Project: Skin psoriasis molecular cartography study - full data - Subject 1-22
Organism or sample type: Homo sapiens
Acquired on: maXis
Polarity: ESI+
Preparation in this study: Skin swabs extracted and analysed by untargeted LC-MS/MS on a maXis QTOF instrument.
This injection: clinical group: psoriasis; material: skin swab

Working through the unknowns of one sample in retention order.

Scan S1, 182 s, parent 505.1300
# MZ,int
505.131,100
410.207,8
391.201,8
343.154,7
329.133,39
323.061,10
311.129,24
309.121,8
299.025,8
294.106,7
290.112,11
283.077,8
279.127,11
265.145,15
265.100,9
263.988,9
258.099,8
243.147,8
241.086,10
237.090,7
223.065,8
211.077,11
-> Ion formula probably C22H26NaO12+. This scan alone may not settle the call.
Annotated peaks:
237.090 C16H13O2+
241.086 C15H13O3+
258.099 C17H15NaO+•
265.145 C15H21O4+
283.077 C11H16NaO7+
290.112 C14H19NaO5+•
294.106 C13H19NaO6+•
299.025 C8H11O12+
311.129 C19H19O4+
323.061 C11H15O11+
329.133 C17H22NaO5+
343.154 C20H23O5+
505.131 C22H26NaO12+ (precursor)
Structure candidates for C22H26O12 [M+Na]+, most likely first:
4-Hydroxy-2-methoxyphenol 1-O-(6-O-syringoyl)glucoside, COc1cc(O)ccc1OC1OC(COC(=O)c2cc(OC)c(O)c(OC)c2)C(O)C(O)C1O 0.19
COc1cc(OC2OC(COC(=O)c3cc(OC)c(O)c(OC)c3)C(O)C(O)C2O)ccc1O 0.14
COc1ccc(O)c(OC)c1C(=O)OCC1OC(OCc2cc(O)ccc2O)C(O)C(O)C1O 0.03
other 0.64

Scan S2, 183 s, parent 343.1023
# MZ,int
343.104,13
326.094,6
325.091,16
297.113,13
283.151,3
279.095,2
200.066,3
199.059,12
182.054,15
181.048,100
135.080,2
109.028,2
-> Composition C15H19O9+; not identified further. This scan alone may not settle the call.
Annotated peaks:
181.048 C9H9O4+
199.059 C9H11O5+
325.091 C15H17O8+ (H2O lost)
343.104 C15H19O9+ (precursor)
Structure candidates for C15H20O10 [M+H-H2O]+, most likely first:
COc1cc(C(=O)OCC2OC(O)C(O)C(O)C2O)cc(OC)c1O 0.27
Benzoic acid + 1O, 2MeO, O-Hex, COc1cc(C(=O)OC2OC(CO)C(O)C(O)C2O)cc(OC)c1O 0.06
other 0.67

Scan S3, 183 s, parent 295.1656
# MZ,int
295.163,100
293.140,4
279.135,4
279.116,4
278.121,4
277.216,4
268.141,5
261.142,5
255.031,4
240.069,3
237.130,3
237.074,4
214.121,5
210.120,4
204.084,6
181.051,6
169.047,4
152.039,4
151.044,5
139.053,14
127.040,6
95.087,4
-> Ion formula probably C15H23N2O4+. This scan alone may not settle the call.

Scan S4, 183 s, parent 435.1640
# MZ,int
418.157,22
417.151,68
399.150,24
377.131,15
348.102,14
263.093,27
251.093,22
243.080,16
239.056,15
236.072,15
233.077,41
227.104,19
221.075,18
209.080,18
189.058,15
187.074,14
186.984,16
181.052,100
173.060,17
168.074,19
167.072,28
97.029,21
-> Ion formula probably C22H27O9+. This scan alone may not settle the call. Some main peaks are unassigned, so the spectrum may be mixed.

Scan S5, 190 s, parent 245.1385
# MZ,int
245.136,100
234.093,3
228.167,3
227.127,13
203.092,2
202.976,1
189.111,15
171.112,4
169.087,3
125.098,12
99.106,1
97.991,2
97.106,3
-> Ion formula probably C12H21O5+.
Annotated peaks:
189.111 C9H17O4+ (C3H4O lost)
203.092 C9H15O5+ (C3H6 lost)
227.127 C12H19O4+ (H2O lost)
245.136 C12H21O5+ (precursor)

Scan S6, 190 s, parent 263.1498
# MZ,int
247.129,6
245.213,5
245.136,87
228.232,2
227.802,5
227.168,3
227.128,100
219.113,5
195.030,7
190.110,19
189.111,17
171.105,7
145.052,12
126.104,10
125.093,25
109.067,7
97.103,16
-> Ion formula probably C12H23O6+. This scan alone may not settle the call.

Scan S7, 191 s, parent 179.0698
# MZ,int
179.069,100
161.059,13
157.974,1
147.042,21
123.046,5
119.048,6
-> Composition C10H11O3+; not identified further. This scan alone may not settle the call.

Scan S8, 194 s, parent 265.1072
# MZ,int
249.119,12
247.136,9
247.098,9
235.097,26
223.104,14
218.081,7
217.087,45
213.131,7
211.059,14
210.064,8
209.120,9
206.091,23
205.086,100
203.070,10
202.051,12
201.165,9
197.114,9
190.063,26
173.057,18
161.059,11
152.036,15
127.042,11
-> Composition C14H17O5+; not identified further. This scan alone may not settle the call.
Annotated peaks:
161.059 C10H9O2+
190.063 C11H10O3+•
203.070 C12H11O3+ (C2H6O2 lost)
205.086 C12H13O3+ (C2H4O2 lost)
211.059 C10H11O5+ (C4H6 lost)
235.097 C13H15O4+ (CH2O lost)

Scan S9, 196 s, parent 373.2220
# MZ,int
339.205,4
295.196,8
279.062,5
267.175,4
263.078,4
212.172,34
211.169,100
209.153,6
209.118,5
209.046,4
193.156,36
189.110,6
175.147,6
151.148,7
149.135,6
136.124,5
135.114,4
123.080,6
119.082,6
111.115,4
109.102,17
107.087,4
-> Likely formula C19H32O7 ([M+H]+, ion C19H33O7+). This scan alone may not settle the call.
Annotated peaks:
109.102 C8H13+
123.080 C8H11O+
151.148 C11H19+
175.147 C13H19+
189.110 C9H17O4+
209.118 C12H17O3+
209.153 C13H21O2+
211.169 C13H23O2+

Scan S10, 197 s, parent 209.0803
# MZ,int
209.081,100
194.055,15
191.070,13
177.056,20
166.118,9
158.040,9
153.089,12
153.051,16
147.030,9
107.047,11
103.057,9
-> Likely formula C11H12O4 ([M+H]+, ion C11H13O4+).

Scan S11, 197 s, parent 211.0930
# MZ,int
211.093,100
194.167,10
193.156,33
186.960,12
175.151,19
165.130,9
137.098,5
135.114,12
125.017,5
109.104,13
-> Ion formula probably C9H16NaO4+. This scan alone may not settle the call.

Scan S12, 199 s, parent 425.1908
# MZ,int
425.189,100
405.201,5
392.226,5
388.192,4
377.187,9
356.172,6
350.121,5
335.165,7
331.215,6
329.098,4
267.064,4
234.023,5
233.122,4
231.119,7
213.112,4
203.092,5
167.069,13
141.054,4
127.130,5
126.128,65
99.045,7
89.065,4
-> Mass differences fit CH4S to 377.187. Small ions: 126.128 C8H16N+, 99.045 C5H7O2+.

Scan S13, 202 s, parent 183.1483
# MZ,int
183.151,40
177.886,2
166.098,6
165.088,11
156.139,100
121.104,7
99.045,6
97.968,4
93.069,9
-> Composition C10H19N2O+; not identified further. This scan alone may not settle the call.

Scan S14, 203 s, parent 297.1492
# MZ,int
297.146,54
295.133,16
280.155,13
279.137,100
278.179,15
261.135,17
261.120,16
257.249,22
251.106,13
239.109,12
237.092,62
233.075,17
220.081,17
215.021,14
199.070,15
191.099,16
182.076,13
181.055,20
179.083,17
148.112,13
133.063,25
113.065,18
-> Likely formula C19H20O3 ([M+H]+, ion C19H21O3+). Some main peaks are unassigned, so the spectrum may be mixed.

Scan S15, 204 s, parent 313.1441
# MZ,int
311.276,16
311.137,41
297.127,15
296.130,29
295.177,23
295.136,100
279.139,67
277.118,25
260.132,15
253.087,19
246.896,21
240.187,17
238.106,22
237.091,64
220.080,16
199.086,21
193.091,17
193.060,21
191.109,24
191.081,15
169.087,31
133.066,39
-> Ion formula probably C19H21O4+.

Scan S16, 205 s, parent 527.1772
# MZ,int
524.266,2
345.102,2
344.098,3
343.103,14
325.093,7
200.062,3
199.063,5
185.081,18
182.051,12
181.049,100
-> [M+H]+ of C24H30O13; a weak lead is COc1cc(C(=O)OCC2OC(Oc3cc(OC)c(OC)c(OC)c3)C(O)C(O)C2O)cc(OC)c1O or something close to it.
Annotated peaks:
181.049 C9H9O4+
185.081 C9H13O4+
325.093 C15H17O8+
343.103 C15H19O9+
Structure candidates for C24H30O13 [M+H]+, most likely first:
COc1cc(C(=O)OCC2OC(Oc3cc(OC)c(OC)c(OC)c3)C(O)C(O)C2O)cc(OC)c1O 0.12
COc1cc(OC)c(OC2OC(COC(=O)c3cc(OC)c(O)c(OC)c3)C(O)C(O)C2O)c(OC)c1 (in silico) 0.04
other 0.84

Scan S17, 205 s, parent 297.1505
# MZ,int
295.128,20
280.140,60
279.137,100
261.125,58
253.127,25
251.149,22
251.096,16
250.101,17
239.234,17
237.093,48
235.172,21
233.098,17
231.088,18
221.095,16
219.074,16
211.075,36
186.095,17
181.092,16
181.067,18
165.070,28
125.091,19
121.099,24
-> Composition C19H21O3+; not identified further. This scan alone may not settle the call. Some main peaks are unassigned, so the spectrum may be mixed.

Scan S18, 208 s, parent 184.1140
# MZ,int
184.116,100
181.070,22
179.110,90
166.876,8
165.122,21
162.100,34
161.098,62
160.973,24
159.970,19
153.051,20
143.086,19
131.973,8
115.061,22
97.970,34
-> Small ions: 143.086 C11H11+.

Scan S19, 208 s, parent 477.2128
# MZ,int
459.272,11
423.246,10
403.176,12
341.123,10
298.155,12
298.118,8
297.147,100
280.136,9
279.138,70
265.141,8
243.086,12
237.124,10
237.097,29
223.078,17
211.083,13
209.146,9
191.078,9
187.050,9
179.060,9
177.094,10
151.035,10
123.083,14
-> Ion formula probably C25H33O9+.
Annotated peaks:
237.097 C9H17O7+
243.086 C11H15O6+
279.138 C19H19O2+
297.147 C19H21O3+
298.155 C19H22O3+•
341.123 C16H21O8+
403.176 C22H27O7+ (C3H6O2 lost)

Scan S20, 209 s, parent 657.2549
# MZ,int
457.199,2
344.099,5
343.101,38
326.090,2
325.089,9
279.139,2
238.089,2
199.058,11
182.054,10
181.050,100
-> Ion formula probably C34H41O13+.
Annotated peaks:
181.050 C9H9O4+
325.089 C15H17O8+
343.101 C15H19O9+

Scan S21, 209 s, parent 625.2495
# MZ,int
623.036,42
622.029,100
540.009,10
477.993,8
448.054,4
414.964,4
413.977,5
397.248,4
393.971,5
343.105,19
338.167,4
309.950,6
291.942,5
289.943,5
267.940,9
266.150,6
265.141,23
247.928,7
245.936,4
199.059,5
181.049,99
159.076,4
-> Ion formula probably C30H41O14+. Some main peaks are unassigned, so the spectrum may be mixed.

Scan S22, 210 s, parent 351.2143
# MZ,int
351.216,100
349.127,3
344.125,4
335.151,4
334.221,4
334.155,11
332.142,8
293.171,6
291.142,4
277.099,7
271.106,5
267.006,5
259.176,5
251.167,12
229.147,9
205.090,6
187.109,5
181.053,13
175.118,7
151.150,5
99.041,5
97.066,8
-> Ion formula probably C20H31O5+. This scan alone may not settle the call.
